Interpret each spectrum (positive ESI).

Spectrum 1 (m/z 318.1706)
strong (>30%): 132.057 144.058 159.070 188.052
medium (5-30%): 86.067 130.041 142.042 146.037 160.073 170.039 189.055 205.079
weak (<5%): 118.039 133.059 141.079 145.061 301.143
Ion formula probably C18H24NO4+. A better scan would help confirm this. Some main peaks are unassigned, so the spectrum may be mixed. It comes off at 170 s.

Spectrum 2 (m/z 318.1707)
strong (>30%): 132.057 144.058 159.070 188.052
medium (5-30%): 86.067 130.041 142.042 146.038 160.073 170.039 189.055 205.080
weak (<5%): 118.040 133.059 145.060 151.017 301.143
Ion formula probably C18H24NO4+. A better scan would help confirm this. Some main peaks are unassigned, so the spectrum may be mixed. It comes off at 171 s.

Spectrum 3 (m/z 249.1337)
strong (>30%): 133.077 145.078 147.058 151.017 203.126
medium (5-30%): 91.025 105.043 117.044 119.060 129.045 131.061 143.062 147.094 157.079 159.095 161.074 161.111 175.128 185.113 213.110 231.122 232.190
Mass differences fit H2O to 231.122. Fragments with one fitting formula: 119.060 C7H7N2+, 117.044 C7H5N2+. It comes off at 172 s.

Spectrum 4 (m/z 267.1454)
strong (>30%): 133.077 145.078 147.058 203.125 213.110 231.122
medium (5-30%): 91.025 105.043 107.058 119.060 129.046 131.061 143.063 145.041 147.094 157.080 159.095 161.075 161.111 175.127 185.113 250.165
Fragments with one fitting formula: 119.060 C7H7N2+. It comes off at 172 s.

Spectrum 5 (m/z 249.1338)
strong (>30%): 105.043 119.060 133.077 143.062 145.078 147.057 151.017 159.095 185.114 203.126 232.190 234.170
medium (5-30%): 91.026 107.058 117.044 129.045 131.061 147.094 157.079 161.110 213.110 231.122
Mass differences fit H2O to 231.122. Fragments with one fitting formula: 131.061 C8H7N2+, 129.045 C8H5N2+, 119.060 C7H7N2+, 117.044 C7H5N2+. It comes off at 173 s.

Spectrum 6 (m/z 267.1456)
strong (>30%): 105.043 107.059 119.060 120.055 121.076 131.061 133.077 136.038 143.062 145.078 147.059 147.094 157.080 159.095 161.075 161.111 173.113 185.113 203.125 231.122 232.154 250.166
Fragments with one fitting formula: 131.061 C8H7N2+, 121.076 C7H9N2+, 120.055 C6H6N3+, 119.060 C7H7N2+. It comes off at 174 s.

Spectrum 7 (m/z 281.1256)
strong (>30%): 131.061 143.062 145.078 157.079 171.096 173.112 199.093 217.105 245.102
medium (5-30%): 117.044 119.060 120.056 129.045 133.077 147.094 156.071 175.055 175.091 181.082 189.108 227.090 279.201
Ion formula probably C12H17N4O4+. A better scan would help confirm this. Some main peaks are unassigned, so the spectrum may be mixed. It comes off at 176 s.

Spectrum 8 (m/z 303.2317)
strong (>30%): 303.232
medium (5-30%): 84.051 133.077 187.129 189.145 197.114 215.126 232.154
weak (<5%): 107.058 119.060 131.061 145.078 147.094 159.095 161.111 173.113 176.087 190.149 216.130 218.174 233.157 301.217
No annotation. It comes off at 178 s.

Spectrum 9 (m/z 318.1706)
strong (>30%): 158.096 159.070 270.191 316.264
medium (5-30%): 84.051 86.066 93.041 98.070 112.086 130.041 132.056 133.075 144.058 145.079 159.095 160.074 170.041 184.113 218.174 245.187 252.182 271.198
Fragment formulas: 184.113 C13H14N+, 158.096 C11H12N+. Ion formula probably C18H24NO4+. Some main peaks are unassigned, so the spectrum may be mixed. It comes off at 178 s.

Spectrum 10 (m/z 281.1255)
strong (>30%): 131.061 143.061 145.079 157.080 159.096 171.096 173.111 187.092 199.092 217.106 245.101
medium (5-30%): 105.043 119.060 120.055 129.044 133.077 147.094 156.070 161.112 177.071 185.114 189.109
Fragments with one fitting formula: 129.044 C8H5N2+, 120.055 C6H6N3+, 119.060 C7H7N2+. It comes off at 181 s.

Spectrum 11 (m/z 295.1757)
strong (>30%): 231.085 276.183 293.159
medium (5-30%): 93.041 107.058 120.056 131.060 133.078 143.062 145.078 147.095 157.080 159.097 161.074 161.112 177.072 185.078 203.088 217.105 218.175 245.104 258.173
Fragments with one fitting formula: 131.060 C8H7N2+. It comes off at 182 s.

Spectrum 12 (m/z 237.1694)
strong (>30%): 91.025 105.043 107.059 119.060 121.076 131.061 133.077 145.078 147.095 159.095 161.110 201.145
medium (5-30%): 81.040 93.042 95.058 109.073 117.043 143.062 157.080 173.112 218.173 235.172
Fragments with one fitting formula: 121.076 C7H9N2+, 119.060 C7H7N2+. It comes off at 182 s.

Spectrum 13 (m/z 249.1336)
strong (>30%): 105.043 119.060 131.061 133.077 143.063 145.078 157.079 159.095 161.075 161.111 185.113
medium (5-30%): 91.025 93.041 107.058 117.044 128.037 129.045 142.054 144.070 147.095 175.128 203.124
Fragments with one fitting formula: 129.045 C8H5N2+, 119.060 C7H7N2+, 117.044 C7H5N2+. It comes off at 183 s.

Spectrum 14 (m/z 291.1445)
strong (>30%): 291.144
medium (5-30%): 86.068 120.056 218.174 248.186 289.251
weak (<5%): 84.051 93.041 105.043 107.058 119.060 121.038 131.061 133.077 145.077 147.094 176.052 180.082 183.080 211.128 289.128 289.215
Ion formula probably C12H20N4NaO3+. A better scan would help confirm this. It comes off at 187 s.

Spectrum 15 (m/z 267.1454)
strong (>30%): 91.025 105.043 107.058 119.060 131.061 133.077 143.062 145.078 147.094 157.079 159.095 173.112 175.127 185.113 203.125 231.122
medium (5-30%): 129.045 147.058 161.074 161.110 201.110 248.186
Fragments with one fitting formula: 129.045 C8H5N2+, 119.060 C7H7N2+. It comes off at 190 s.

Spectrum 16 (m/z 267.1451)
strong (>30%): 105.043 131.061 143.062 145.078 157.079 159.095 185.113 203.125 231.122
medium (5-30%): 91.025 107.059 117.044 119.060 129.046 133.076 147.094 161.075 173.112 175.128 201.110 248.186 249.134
Mass differences fit H2O to 249.134. Fragments with one fitting formula: 133.076 C8H9N2+, 119.060 C7H7N2+, 117.044 C7H5N2+. It comes off at 191 s.

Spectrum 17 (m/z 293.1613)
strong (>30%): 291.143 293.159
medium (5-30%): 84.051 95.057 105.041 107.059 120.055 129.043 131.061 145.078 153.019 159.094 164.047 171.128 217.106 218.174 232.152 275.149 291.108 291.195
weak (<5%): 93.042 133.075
Fragments with one fitting formula: 133.075 C8H9N2+, 120.055 C6H6N3+. It comes off at 193 s.

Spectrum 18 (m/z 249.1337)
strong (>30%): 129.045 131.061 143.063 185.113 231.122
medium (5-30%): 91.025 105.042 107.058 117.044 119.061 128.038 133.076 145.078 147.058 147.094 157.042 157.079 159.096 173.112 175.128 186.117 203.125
Mass differences fit H2O to 231.122. Fragments with one fitting formula: 133.076 C8H9N2+, 119.061 C7H7N2+, 117.044 C7H5N2+. It comes off at 194 s.

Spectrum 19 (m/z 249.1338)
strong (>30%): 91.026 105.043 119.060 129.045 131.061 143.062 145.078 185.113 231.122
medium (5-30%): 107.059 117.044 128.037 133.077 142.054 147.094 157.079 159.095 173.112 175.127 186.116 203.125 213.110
Mass differences fit H2O to 231.122. Fragments with one fitting formula: 129.045 C8H5N2+, 119.060 C7H7N2+, 117.044 C7H5N2+. It comes off at 195 s.

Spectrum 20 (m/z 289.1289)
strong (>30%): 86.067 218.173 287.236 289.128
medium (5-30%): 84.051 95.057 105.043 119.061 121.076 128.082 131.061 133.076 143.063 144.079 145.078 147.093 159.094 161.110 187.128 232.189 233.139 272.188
Fragments with one fitting formula: 133.076 C8H9N2+, 131.061 C8H7N2+, 121.076 C7H9N2+, 119.061 C7H7N2+. It comes off at 196 s.

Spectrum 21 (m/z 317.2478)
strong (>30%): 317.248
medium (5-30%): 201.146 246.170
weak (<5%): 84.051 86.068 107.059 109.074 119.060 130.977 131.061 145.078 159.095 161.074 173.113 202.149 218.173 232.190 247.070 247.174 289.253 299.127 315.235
Mass differences fit CO to 289.253. It comes off at 196 s.

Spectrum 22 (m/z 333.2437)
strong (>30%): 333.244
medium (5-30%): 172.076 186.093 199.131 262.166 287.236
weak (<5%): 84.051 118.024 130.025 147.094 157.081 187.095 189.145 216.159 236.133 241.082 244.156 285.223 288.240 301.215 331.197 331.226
Peaks explained: 301.215 C20H29O2+, 287.236 C20H31O+. Ion formula probably C21H33O3+. It comes off at 197 s.

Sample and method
Species named by the depositors: Several mushrooms species
Acquired on: impact HD
Material: mushroom fruiting body tissue
Extract: methanol
Setting: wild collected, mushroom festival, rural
Dataset: Mount Pisgah Mushrooms 2019 Samples
